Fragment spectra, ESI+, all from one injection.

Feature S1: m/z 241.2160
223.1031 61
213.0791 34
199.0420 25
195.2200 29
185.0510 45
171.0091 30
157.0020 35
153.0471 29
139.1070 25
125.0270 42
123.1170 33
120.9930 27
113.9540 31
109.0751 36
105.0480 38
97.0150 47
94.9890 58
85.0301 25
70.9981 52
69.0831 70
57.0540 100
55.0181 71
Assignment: Tentative composition C15H29O2+. Much of the strong signal is not assigned to this ion. Retention 2026 s.

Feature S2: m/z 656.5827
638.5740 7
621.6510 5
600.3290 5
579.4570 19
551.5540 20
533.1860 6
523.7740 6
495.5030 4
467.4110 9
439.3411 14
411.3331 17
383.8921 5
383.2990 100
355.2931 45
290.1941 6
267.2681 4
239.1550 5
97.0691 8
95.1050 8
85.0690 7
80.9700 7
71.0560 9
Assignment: Tentative composition C39H78NO6+. Much of the strong signal is not assigned to this ion. Retention 2023 s.

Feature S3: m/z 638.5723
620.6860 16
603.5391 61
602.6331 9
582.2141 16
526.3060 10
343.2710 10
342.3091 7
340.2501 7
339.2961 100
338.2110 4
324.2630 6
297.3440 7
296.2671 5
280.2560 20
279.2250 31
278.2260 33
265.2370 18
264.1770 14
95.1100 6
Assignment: Tentative composition C39H76NO5+. Much of the strong signal is not assigned to this ion. Retention 2026 s.

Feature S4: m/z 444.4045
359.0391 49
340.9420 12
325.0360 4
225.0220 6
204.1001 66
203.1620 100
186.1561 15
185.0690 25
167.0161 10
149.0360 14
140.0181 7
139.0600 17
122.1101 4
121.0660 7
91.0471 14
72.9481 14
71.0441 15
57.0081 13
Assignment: Composition C26H54NO4+; not identified further. A better scan would help confirm this. Much of the strong signal is not assigned to this ion. Retention 2025 s.

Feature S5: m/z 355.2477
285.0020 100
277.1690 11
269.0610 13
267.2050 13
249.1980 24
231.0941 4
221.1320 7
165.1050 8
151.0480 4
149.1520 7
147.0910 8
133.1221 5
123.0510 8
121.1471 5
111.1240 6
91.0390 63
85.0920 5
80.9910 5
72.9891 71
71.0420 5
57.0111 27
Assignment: Not annotated. Retention 2024 s.

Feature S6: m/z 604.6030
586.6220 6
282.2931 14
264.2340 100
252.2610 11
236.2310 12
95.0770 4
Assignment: Tentative composition C40H78NO2+. A better scan would help confirm this. Retention 2024 s.

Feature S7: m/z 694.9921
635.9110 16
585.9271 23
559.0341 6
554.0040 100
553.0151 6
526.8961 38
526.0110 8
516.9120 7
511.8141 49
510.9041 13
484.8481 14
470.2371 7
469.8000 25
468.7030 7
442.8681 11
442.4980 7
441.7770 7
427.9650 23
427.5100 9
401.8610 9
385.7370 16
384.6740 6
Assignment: Reads as inorganic or metal-containing ion. Confidence 0.65. Retention 2025 s.

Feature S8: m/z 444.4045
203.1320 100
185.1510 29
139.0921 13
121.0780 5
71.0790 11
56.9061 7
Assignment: Composition C26H54NO4+; not identified further. A better scan would help confirm this. Retention 2024 s.

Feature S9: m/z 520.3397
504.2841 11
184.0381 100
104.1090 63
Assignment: Probably LPC 18:2, C26H50NO7P, as [M+H]+. Confidence 0.74. Retention 2024 s.
Fragment ions: 184.0381: C11H6NO2+

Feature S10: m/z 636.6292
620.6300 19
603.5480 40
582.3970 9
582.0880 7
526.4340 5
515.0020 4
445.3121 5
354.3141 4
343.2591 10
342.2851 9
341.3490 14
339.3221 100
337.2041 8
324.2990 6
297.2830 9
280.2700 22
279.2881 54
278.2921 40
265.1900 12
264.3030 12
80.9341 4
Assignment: Tentative composition C41H82NO3+. Much of the strong signal is not assigned to this ion. Retention 2025 s.

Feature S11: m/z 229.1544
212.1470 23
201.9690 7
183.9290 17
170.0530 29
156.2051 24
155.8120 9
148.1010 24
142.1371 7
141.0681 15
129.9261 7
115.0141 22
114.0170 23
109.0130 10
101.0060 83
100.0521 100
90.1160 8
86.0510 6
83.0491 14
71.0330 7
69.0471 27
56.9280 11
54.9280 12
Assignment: Tentative composition C11H21N2O3+. A better scan would help confirm this. Much of the strong signal is not assigned to this ion. Retention 2026 s.

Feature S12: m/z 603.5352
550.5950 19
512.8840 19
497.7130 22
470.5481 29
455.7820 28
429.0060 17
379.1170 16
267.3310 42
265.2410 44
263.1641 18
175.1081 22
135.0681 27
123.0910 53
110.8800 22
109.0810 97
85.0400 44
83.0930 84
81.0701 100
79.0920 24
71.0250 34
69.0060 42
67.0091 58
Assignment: Tentative composition C39H71O4+. Retention 2026 s.

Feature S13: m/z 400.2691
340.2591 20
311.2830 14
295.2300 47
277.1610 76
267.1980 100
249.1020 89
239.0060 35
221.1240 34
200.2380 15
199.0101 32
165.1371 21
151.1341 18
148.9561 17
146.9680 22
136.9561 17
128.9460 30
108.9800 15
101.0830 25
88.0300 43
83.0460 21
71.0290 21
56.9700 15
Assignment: Tentative composition C21H38NO6+. Much of the strong signal is not assigned to this ion. Retention 2024 s.

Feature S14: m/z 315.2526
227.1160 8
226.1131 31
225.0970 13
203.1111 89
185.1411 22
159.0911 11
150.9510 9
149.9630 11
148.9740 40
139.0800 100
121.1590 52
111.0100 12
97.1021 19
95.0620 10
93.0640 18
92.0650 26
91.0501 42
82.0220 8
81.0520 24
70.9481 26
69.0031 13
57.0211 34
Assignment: Composition C18H35O4+; not identified further. A better scan would help confirm this. Much of the strong signal is not assigned to this ion. Retention 2025 s.

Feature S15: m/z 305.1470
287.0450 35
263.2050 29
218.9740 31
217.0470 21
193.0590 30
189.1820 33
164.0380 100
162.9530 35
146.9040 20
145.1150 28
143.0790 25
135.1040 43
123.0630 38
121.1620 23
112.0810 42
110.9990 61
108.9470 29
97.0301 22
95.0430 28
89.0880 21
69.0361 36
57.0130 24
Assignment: Tentative composition C14H22N2NaO4+. Another ion of the same compound would help confirm this. Retention 2026 s.

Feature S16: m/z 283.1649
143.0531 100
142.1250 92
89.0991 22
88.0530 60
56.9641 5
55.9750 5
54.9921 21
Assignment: Tentative composition C14H23N2O4+. A better scan would help confirm this. Much of the strong signal is not assigned to this ion. Retention 2026 s.

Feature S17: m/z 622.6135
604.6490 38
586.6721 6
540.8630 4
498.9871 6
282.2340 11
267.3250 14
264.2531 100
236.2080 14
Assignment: Tentative composition C40H80NO3+. A better scan would help confirm this. Much of the strong signal is not assigned to this ion. Retention 2023 s.

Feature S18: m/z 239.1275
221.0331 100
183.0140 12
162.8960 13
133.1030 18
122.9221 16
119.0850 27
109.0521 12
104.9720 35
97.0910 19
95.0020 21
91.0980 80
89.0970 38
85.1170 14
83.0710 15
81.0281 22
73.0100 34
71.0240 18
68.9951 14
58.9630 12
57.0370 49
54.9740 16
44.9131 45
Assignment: Unknown. Retention 2025 s.

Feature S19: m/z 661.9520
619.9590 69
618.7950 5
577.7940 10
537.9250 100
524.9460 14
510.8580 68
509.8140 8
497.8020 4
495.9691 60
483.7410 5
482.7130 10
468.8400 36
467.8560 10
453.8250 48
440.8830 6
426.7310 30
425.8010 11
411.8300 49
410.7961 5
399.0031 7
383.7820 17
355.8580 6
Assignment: Reads as inorganic or metal-containing ion. Confidence 0.65. Retention 2024 s.

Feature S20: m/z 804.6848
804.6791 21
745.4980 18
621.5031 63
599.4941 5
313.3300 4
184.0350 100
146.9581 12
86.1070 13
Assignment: Tentative composition C46H95NO7P+. A better scan would help confirm this. Retention 2025 s.

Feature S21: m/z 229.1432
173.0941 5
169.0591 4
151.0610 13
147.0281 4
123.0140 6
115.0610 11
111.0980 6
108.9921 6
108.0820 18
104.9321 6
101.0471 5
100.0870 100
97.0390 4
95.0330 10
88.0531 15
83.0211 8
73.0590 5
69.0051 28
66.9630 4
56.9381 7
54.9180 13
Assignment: Unassigned. Retention 2023 s.

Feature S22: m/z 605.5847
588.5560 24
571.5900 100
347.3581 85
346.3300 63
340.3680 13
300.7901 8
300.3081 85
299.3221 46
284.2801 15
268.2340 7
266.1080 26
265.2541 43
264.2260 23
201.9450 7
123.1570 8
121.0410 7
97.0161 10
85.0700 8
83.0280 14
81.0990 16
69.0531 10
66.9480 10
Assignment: Tentative composition C40H77O3+. Another ion of the same compound would help confirm this. Much of the strong signal is not assigned to this ion. Retention 2026 s.

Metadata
Source: Homo sapiens
Acquired on: Orbitrap Eclipse
Method: MS/MS in quadrupole linear ion trap
Material: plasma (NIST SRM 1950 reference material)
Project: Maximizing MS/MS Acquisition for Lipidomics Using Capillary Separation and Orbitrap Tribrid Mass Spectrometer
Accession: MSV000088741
